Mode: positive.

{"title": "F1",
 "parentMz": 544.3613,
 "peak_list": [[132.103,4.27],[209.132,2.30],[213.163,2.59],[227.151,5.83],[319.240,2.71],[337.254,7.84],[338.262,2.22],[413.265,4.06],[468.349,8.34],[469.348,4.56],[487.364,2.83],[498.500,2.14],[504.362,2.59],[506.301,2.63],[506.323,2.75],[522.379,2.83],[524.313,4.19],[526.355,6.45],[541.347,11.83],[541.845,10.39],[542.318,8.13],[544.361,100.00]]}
C30H51NNaO6+; most likely C30H51NO6 as [M+Na]+. No structure assigned. RT 5.8 min.

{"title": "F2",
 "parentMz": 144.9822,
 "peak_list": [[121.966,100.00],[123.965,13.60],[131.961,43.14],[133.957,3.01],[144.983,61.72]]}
Reads as inorganic or metal-containing ion. Estimated probability 0.80. RT 5.9 min.

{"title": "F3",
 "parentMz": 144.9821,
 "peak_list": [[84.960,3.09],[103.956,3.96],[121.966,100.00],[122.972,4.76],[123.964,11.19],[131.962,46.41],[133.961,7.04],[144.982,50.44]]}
Reads as inorganic or metal-containing ion. Estimated probability 0.80. RT 6.0 min.

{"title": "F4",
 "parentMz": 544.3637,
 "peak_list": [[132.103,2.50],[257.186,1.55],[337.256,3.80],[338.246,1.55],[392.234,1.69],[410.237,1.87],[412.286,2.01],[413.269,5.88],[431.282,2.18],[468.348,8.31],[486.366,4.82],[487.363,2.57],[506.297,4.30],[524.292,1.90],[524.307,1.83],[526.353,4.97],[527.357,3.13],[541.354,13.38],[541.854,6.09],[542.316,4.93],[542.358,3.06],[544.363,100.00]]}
Ion formula C30H51NNaO6+; adduct and structure open. This scan alone may not settle the call. RT 5.8 min.

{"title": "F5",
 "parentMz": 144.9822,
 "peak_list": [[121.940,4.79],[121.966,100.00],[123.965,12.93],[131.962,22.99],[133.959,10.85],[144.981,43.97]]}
Reads as inorganic or metal-containing ion. Estimated probability 0.80. RT 5.9 min.

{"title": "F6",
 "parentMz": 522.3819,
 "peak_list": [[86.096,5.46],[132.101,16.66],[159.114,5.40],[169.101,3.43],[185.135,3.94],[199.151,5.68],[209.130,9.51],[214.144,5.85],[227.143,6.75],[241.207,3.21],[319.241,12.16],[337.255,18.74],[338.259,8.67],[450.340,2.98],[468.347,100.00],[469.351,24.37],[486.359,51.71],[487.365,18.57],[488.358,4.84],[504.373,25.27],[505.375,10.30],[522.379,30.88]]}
[M+H]+ of C30H51NO6; probably Leucocholic acid, CC(C)CC(NC(=O)CCC(C)C1CCC2C3C(O)CC4CC(O)CCC4(C)C3CC(O)C12C)C(=O)O or a near isomer. Likely class: Steroids and steroid derivatives. Estimated probability 0.88. RT 5.8 min.
Peaks:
- 86.096 C5H12N+
- 132.101 C6H14NO2+
- 209.130 C16H17+
- 214.144 C11H20NO3+
- 227.143 C16H19O+
- 337.255 C17H37O6+ (C13H15N lost)
- 468.347 C30H46NO3+ (3 H2O lost)
- 486.359 C30H48NO4+ (2 H2O lost)
- 522.379 C30H52NO6+ precursor
Ranked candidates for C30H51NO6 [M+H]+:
- Leucocholic acid, CC(C)CC(NC(=O)CCC(C)C1CCC2C3C(O)CC4CC(O)CCC4(C)C3CC(O)C12C)C(=O)O: 0.32
- Ile-CA, CCC(C)C(NC(=O)CCC(C)C1CCC2C3C(O)CC4CC(O)CCC4(C)C3CC(O)C12C)C(=O)O: 0.09
- CC(CCC(=O)NCCCCCC(=O)O)C1CCC2C3C(O)CC4CC(O)CCC4(C)C3CC(O)C12C: 0.07
- none of these: 0.52

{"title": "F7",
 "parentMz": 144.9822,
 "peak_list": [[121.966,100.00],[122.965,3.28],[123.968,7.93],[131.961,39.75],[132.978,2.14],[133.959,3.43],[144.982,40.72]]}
Reads as inorganic or metal-containing ion. Estimated probability 0.80. RT 5.9 min.

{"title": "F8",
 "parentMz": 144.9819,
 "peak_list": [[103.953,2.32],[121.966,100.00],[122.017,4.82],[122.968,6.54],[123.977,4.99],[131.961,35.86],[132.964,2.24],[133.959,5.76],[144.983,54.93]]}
Reads as inorganic or metal-containing ion. Estimated probability 0.80. RT 5.8 min.

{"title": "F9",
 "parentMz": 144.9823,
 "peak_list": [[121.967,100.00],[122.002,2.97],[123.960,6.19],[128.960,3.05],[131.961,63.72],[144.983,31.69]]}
Reads as inorganic or metal-containing ion. Estimated probability 0.80. RT 5.7 min.

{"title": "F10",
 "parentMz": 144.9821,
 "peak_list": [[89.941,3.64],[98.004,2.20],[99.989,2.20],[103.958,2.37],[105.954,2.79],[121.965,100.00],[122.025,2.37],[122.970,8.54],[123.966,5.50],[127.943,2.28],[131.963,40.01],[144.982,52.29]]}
Reads as inorganic or metal-containing ion. Estimated probability 0.80. RT 5.9 min.

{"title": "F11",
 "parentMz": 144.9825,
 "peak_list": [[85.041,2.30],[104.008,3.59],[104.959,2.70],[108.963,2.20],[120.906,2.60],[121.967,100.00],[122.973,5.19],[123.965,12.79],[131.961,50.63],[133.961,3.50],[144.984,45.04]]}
Reads as inorganic or metal-containing ion. Estimated probability 0.80. RT 6.0 min.

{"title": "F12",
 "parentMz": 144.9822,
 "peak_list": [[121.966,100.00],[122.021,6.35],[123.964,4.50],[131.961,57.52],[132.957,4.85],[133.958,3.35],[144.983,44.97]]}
Reads as inorganic or metal-containing ion. Estimated probability 0.80. RT 5.8 min.

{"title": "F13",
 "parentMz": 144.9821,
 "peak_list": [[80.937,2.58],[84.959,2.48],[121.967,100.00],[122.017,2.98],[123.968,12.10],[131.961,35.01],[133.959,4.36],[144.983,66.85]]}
Reads as inorganic or metal-containing ion. Estimated probability 0.80. RT 6.0 min.

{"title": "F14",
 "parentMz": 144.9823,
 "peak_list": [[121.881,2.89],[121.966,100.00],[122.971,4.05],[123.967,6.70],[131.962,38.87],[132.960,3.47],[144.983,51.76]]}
Reads as inorganic or metal-containing ion. Estimated probability 0.80. RT 5.8 min.

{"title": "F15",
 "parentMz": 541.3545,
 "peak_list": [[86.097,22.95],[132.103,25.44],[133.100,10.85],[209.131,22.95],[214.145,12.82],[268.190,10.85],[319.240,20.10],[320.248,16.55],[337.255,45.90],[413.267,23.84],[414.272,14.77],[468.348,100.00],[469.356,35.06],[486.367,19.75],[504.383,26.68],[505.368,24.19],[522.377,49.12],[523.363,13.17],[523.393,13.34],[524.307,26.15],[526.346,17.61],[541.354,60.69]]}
Unknown. RT 5.8 min.

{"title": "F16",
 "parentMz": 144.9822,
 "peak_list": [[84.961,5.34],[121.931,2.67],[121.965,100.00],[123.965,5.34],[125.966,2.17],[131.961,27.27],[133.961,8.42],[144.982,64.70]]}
Reads as inorganic or metal-containing ion. Estimated probability 0.80. RT 5.8 min.

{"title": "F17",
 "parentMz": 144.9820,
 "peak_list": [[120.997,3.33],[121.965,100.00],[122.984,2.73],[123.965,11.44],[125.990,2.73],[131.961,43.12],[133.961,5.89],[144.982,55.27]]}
Reads as inorganic or metal-containing ion. Estimated probability 0.80. RT 5.9 min.

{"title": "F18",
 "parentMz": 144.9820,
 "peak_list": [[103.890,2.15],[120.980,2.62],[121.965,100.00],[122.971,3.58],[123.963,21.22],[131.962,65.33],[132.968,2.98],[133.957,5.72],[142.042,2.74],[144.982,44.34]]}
Reads as inorganic or metal-containing ion. Estimated probability 0.80. RT 5.8 min.

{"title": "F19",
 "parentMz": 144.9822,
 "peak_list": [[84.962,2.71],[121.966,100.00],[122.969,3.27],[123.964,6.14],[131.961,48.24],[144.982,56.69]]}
Reads as inorganic or metal-containing ion. Estimated probability 0.80. RT 5.9 min.

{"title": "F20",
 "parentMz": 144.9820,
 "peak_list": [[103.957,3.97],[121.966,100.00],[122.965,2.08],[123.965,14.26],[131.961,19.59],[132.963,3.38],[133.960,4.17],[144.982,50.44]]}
Reads as inorganic or metal-containing ion. Estimated probability 0.80. RT 5.9 min.

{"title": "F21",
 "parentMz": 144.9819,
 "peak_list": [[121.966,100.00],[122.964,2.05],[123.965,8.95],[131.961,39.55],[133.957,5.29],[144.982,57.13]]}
Reads as inorganic or metal-containing ion. Estimated probability 0.80. RT 5.9 min.

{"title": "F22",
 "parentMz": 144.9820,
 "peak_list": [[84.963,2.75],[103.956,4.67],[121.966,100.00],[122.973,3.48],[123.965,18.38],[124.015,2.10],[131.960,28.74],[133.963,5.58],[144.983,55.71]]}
Reads as inorganic or metal-containing ion. Estimated probability 0.80. RT 5.9 min.

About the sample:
Source: Citrus sinensis
MS platform: maXis 4G
Material: leaf
Strain: Valencia orange
Extract: ethanol
Data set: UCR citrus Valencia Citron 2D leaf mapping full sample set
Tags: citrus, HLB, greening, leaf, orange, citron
